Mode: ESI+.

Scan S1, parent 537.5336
281.2949 31 (C18H37N2+)
282.2788 100 (C18H36NO+)
283.2822 7
299.3054 24 (C18H39N2O+)
537.5323 4 (precursor)
Call: [M+H]+ of C34H68N2O2; a weak lead is N-[2-(hexadecanoylamino)ethyl]hexadecanamide, CCCCCCCCCCCCCCCC(=O)NCCNC(=O)CCCCCCCCCCCCCCC or something close to it. Class: Fatty Acyls. Confidence 0.68. Eluted at 426 s.
Chance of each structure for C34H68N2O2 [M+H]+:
- N-[2-(hexadecanoylamino)ethyl]hexadecanamide, CCCCCCCCCCCCCCCC(=O)NCCNC(=O)CCCCCCCCCCCCCCC 68%
- none of these 32%

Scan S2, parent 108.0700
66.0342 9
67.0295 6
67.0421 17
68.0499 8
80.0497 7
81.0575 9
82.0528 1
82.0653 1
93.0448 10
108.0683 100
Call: By mass alone: 93.0448 C5H5N2+, 80.0497 C5H6N+, 68.0499 C4H6N+, 67.0295 C3H3N2+, 66.0342 C4H4N+. Formula: undetermined. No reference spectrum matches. Eluted at 389 s.

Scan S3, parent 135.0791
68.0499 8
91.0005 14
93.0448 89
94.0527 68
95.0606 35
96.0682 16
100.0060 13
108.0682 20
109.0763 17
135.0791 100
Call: Mass differences fit HCN to 108.0682. By mass alone: 95.0606 C5H7N2+, 93.0448 C5H5N2+, 68.0499 C4H6N+. Formula: undetermined. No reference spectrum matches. Eluted at 403 s.

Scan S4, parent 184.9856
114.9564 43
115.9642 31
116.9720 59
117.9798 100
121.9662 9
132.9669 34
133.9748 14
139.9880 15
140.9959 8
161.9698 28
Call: Reads as inorganic or metal-containing ion. Confidence 0.80. Eluted at 389 s.

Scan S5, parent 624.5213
151.1118 19 (C10H15O+)
153.0912 29 (C9H13O2+)
165.0913 25 (C10H13O2+)
167.1069 26 (C10H15O2+)
183.1017 100 (C10H15O3+)
195.1016 50 (C11H15O3+)
213.1127 22 (C11H17O4+)
277.1794 33 (C17H25O3+)
295.1901 43 (C17H27O4+)
606.6180 20
Call: Best ion formula, uncertain: C37H70NO6+. Confidence 0.52. Eluted at 428 s.

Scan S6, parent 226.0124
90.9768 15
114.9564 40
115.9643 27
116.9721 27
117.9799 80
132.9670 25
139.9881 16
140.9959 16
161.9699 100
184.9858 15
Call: Reads as inorganic or metal-containing ion. Confidence 0.80. Eluted at 445 s.

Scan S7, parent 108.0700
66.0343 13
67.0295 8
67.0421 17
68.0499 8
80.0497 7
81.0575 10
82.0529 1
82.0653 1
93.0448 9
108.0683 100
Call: By mass alone: 93.0448 C5H5N2+, 80.0497 C5H6N+, 68.0499 C4H6N+, 67.0295 C3H3N2+, 66.0343 C4H4N+. Formula: undetermined. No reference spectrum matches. Eluted at 400 s.

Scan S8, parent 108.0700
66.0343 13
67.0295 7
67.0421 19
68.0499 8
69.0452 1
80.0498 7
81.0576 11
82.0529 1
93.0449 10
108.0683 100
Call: By mass alone: 93.0449 C5H5N2+, 80.0498 C5H6N+, 68.0499 C4H6N+, 67.0295 C3H3N2+, 66.0343 C4H4N+. Formula: undetermined. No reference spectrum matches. Eluted at 422 s.

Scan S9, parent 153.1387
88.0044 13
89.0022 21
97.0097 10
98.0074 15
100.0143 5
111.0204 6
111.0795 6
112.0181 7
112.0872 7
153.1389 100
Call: Ion formula C9H17N2+; adduct and structure open. A better scan would help confirm this. Eluted at 444 s.

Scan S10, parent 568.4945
85.0650 31 (C5H9O+)
99.0441 100 (C5H7O2+)
101.0599 44 (C5H9O2+)
113.0598 34 (C6H9O2+)
133.1013 51 (C10H13+)
147.1168 18 (C11H15+)
151.1122 17 (C10H15O+)
175.1119 66 (C12H15O+)
193.1224 80 (C12H17O2+)
211.1330 87 (C12H19O3+)
Call: Best ion formula, uncertain: C34H66NO5+. Class: Carboxylic acids and derivatives. A better scan would help confirm this. Confidence 0.89. Eluted at 429 s.

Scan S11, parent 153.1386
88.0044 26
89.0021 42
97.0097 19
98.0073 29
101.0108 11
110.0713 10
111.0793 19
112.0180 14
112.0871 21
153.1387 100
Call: Ion formula C9H17N2+; adduct and structure open. This ion alone may not settle the call. Much of the strong signal is not assigned to this ion. Eluted at 428 s.

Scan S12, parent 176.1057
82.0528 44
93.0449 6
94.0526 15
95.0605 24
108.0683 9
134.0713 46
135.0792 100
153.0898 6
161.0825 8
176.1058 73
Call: By mass alone: 134.0713 C7H8N3+. Formula: undetermined. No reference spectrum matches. Eluted at 389 s.

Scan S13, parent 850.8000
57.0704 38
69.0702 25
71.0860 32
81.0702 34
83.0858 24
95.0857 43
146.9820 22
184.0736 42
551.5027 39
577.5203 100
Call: By mass alone: 95.0857 C7H11+, 83.0858 C6H11+, 81.0702 C6H9+, 71.0860 C5H11+, 69.0702 C5H9+, 57.0704 C4H9+. Formula: undetermined. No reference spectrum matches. Eluted at 438 s.

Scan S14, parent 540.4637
85.0650 33 (C5H9O+)
99.0442 100 (C5H7O2+)
101.0598 40 (C5H9O2+)
113.0598 31 (C6H9O2+)
129.0547 15 (C6H9O3+)
133.1012 42 (C10H13+)
147.1168 17 (C11H15+)
175.1120 57 (C12H15O+)
193.1225 77 (C12H17O2+)
211.1330 85 (C12H19O3+)
Call: Best ion formula, uncertain: C32H62NO5+. Confidence 0.58. Eluted at 397 s.

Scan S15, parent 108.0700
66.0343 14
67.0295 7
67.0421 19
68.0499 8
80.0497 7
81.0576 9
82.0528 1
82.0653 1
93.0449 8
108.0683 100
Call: By mass alone: 93.0449 C5H5N2+, 80.0497 C5H6N+, 68.0499 C4H6N+, 67.0295 C3H3N2+, 66.0343 C4H4N+. Formula: undetermined. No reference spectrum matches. Eluted at 435 s.

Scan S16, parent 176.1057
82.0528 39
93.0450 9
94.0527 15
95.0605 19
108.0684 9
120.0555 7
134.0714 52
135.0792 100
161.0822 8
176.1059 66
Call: By mass alone: 134.0714 C7H8N3+, 120.0555 C6H6N3+. Formula: undetermined. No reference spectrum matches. Eluted at 435 s.

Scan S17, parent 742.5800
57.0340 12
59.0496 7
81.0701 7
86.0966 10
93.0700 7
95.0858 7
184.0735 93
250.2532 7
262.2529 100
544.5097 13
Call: By mass alone: 95.0858 C7H11+, 93.0700 C7H9+, 86.0966 C5H12N+, 81.0701 C6H9+, 59.0496 C3H7O+, 57.0340 C3H5O+. Formula: undetermined. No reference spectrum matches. Eluted at 412 s.

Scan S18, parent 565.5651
281.2948 33 (C18H37N2+)
282.2786 98 (C18H36NO+)
283.2826 8
299.3051 25 (C18H39N2O+)
309.3260 31 (C20H41N2+)
310.3098 100 (C20H40NO+)
311.3132 7
327.3373 22 (C20H43N2O+)
328.3396 3
565.5607 8 (precursor)
Call: Likely N-[2-(hexadecanoylamino)ethyl]octadecanamide, CCCCCCCCCCCCCCCCCC(=O)NCCNC(=O)CCCCCCCCCCCCCCC or a close isomer (C36H72N2O2, [M+H]+). Class: Fatty Acyls. Confidence 0.73. Eluted at 424 s.
Chance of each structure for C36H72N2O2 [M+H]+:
- N-[2-(hexadecanoylamino)ethyl]octadecanamide, CCCCCCCCCCCCCCCCCC(=O)NCCNC(=O)CCCCCCCCCCCCCCC 73%
- none of these 27%

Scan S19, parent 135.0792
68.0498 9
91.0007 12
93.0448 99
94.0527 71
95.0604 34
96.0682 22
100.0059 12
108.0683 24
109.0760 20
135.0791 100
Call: Mass differences fit HCN to 108.0683. By mass alone: 95.0604 C5H7N2+, 93.0448 C5H5N2+, 68.0498 C4H6N+. Formula: undetermined. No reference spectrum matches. Eluted at 437 s.

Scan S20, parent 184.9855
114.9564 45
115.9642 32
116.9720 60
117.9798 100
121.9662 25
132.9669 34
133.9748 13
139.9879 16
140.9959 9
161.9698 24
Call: Reads as inorganic or metal-containing ion. Confidence 0.80. Eluted at 432 s.

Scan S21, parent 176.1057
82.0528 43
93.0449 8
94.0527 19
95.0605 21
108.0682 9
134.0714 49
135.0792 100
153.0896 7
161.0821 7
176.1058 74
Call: By mass alone: 134.0714 C7H8N3+. Formula: undetermined. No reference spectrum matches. Eluted at 410 s.

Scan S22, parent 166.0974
83.0606 16 (C4H7N2+ (C4H5NO lost))
102.9563 3
107.0607 6 (C6H7N2+ (C2H5NO lost))
122.0714 54 (C6H8N3+ (C2H4O lost))
124.0871 100 (C6H10N3+ (C2H2O lost))
125.0823 55
125.9723 3
138.1026 4
148.0871 8 (C8H10N3+ (H2O lost))
166.0976 33 (precursor)
Call: C8H12N3O+; most likely C8H11N3O as [M+H]+. No structure assigned. Confidence 0.89. Eluted at 422 s.
Chance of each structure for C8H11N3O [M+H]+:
- N-[(2-methylpyrimidin-4-yl)methyl]acetamide, CC(=O)NCc1ccnc(C)n1 5%
- CC(=O)Cc1cnc(C)nc1N (in silico) 5%
- Cc1ncc(CCC=O)c(N)n1 (in silico) 3%
- none of these 87%

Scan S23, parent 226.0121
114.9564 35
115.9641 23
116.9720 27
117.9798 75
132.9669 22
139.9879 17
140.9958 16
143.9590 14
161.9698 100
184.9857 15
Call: Reads as inorganic or metal-containing ion. Confidence 0.80. Eluted at 423 s.

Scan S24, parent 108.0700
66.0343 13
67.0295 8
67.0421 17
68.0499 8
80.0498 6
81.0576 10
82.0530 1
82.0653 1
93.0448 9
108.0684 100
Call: By mass alone: 93.0448 C5H5N2+, 80.0498 C5H6N+, 68.0499 C4H6N+, 67.0295 C3H3N2+, 66.0343 C4H4N+. Formula: undetermined. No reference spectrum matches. Eluted at 446 s.

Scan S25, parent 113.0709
54.0344 13 (C3H4N+ (C2H5NO lost))
70.0655 6 (C4H8N+ (HNCO lost))
71.0608 10 (C3H7N2+ (C2H2O lost))
72.0812 4
83.0606 100 (C4H7N2+ (CH2O lost))
89.0022 4
95.0606 4 (C5H7N2+ (H2O lost))
96.0809 5
98.0074 3
113.0711 12 (precursor)
Call: C5H9N2O+; most likely C5H8N2O as [M+H]+. No structure assigned. Confidence 0.77. Eluted at 411 s.

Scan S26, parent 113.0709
54.0344 11 (C3H4N+ (C2H5NO lost))
70.0656 4
71.0607 13 (C3H7N2+ (C2H2O lost))
72.0812 2
83.0606 100 (C4H7N2+ (CH2O lost))
89.0020 3
95.0605 4
96.0809 3
98.0073 2
113.0710 8 (precursor)
Call: C5H9N2O+; most likely C5H8N2O as [M+H]+. No structure assigned. Confidence 0.76. Eluted at 388 s.

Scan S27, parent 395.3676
57.0705 30 (C4H9+)
71.0860 39 (C5H11+)
81.0701 77 (C6H9+)
83.0856 33 (C6H11+)
95.0857 50 (C7H11+)
133.1015 46 (C10H13+)
145.1016 77 (C11H13+)
147.1171 52 (C11H15+)
159.1171 70 (C12H15+)
395.3698 100 (precursor)
Call: C29H47+; most likely C29H50O2 as [M+H-2H2O]+. No structure assigned. Class: Steroids and steroid derivatives. Confidence 0.85. Eluted at 399 s.

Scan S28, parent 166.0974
83.0607 18 (C4H7N2+ (C4H5NO lost))
102.9563 5
107.0604 5 (C6H7N2+ (C2H5NO lost))
122.0714 41 (C6H8N3+ (C2H4O lost))
123.0667 4
124.0871 100 (C6H10N3+ (C2H2O lost))
125.0823 76
125.9723 6
148.0869 9 (C8H10N3+ (H2O lost))
166.0977 33 (precursor)
Call: C8H12N3O+; most likely C8H11N3O as [M+H]+. No structure assigned. Confidence 0.88. Eluted at 411 s.
Chance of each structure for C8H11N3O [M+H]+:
- N-[(2-methylpyrimidin-4-yl)methyl]acetamide, CC(=O)NCc1ccnc(C)n1 5%
- CC(=O)Cc1cnc(C)nc1N (in silico) 5%
- Cc1ncc(CCC=O)c(N)n1 (in silico) 3%
- none of these 87%

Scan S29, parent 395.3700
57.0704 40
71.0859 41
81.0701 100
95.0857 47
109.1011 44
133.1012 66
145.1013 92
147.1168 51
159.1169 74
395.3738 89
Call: By mass alone: 159.1169 C12H15+, 147.1168 C11H15+, 145.1013 C11H13+, 133.1012 C10H13+, 109.1011 C8H13+, 95.0857 C7H11+, 81.0701 C6H9+, 71.0859 C5H11+, 57.0704 C4H9+. Formula: undetermined. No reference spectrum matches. Eluted at 388 s.

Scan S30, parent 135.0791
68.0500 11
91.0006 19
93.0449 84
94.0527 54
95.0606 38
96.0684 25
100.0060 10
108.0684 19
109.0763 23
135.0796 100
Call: Mass differences fit HCN to 108.0684. By mass alone: 95.0606 C5H7N2+, 93.0449 C5H5N2+, 68.0500 C4H6N+. Formula: undetermined. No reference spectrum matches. Eluted at 425 s.

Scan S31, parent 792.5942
57.0704 20 (C4H9+)
71.0857 19 (C5H11+)
83.0856 8 (C6H11+)
87.0441 9 (C4H7O2+)
89.0598 46
133.0858 11
184.0734 20 (C5H15NO4P+)
283.2629 83 (C18H35O2+)
284.2666 62
792.5950 100 (precursor)
Call: Best ion formula, uncertain: C46H83NO7P+. A better scan would help confirm this. Confidence 0.73. Eluted at 438 s.

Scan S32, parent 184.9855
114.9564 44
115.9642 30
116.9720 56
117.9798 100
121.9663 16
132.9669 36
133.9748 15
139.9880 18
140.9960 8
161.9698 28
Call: Reads as inorganic or metal-containing ion. Confidence 0.80. Eluted at 421 s.

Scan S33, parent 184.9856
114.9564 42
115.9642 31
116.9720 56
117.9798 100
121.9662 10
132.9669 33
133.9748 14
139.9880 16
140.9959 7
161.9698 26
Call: Reads as inorganic or metal-containing ion. Confidence 0.80. Eluted at 400 s.

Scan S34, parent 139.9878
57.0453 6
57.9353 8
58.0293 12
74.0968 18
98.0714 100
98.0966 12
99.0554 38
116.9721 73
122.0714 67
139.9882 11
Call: Reads as inorganic or metal-containing ion. A better scan would help confirm this. Confidence 0.78. Eluted at 442 s.

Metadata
Source: Homo sapiens
MS platform: Q Exactive
Sample metadata: method: C18 positive ESI, Q Exactive; material: nasal cavity; clinical group: healthy; extract: ethanol-water (9:1)
Title: Amerindians UrbanizationGradient
